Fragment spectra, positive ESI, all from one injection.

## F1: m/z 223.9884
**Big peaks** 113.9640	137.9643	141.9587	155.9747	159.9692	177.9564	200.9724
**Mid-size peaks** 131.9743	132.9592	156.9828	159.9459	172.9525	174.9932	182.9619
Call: Reads as inorganic or metal-containing ion. RT = 1.2 min

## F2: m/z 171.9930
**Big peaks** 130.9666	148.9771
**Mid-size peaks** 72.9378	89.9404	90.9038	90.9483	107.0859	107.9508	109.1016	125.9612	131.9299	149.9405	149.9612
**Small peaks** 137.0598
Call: Reads as inorganic or metal-containing ion. RT = 1.2 min

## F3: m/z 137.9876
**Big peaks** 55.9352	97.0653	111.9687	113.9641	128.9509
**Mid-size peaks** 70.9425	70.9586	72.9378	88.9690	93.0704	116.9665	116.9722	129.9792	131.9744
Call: Reads as inorganic or metal-containing ion. RT = 1.2 min

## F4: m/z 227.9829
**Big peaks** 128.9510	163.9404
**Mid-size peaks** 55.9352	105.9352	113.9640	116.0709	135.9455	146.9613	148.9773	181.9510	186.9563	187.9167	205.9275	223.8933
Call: Reads as inorganic or metal-containing ion. RT = 1.3 min

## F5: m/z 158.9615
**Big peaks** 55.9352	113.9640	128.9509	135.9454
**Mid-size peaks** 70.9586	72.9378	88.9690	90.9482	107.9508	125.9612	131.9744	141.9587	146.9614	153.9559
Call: Reads as inorganic or metal-containing ion. RT = 1.3 min

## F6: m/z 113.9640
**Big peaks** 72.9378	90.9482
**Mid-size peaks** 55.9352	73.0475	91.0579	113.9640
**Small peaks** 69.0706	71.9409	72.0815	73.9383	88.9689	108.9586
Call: Probably not a sample metabolite as such: iron adduct ion, FeC2H4NO+. RT = 1.3 min

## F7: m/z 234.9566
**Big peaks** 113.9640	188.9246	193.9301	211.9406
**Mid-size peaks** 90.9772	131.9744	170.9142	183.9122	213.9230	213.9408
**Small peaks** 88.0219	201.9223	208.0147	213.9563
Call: Reads as inorganic or metal-containing ion. RT = 1.3 min

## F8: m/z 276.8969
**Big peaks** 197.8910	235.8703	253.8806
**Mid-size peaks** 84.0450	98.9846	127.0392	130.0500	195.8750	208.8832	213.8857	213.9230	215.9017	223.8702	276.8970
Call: Reads as inorganic or metal-containing ion. RT = 1.3 min

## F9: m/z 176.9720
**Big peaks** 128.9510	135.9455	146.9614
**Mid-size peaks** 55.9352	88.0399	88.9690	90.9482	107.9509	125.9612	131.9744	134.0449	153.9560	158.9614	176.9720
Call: Reads as inorganic or metal-containing ion. RT = 1.3 min

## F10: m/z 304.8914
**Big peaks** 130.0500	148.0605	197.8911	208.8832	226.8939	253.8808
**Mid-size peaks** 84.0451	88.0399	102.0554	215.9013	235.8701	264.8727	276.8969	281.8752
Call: Reads as inorganic or metal-containing ion. RT = 1.3 min

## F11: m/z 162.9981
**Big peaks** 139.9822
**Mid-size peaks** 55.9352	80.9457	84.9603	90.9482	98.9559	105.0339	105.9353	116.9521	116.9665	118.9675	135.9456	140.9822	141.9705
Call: Reads as inorganic or metal-containing ion. RT = 1.3 min

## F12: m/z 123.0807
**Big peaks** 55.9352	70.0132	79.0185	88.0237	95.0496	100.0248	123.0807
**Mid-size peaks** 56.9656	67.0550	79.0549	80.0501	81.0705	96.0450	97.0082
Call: C8H11O+; most likely C8H10O as [M+H]+. No structure assigned. RT = 1.3 min

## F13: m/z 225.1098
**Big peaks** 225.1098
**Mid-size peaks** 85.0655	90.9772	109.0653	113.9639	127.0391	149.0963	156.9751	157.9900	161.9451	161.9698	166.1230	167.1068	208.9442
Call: Ion formula C10H18NaO4+; adduct and structure open. A better scan would help confirm this. RT = 1.4 min

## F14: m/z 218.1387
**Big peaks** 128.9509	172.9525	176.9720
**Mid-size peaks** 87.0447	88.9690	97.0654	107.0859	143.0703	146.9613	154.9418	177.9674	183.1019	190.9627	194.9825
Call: C10H20NO4+; most likely C10H16O4 as [M+NH4]+. No structure assigned. Some main peaks are unassigned, so the spectrum may be mixed. RT = 1.4 min

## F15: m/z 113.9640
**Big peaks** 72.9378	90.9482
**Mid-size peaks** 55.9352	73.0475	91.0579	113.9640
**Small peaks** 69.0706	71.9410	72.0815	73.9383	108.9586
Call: Probably not a sample metabolite as such: iron adduct ion, FeC2H4NO+. RT = 1.5 min

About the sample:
Sample origin: Homo sapiens
MS platform: Q Exactive
Study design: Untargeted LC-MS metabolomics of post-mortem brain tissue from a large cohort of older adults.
Material: brain tissue
Dataset: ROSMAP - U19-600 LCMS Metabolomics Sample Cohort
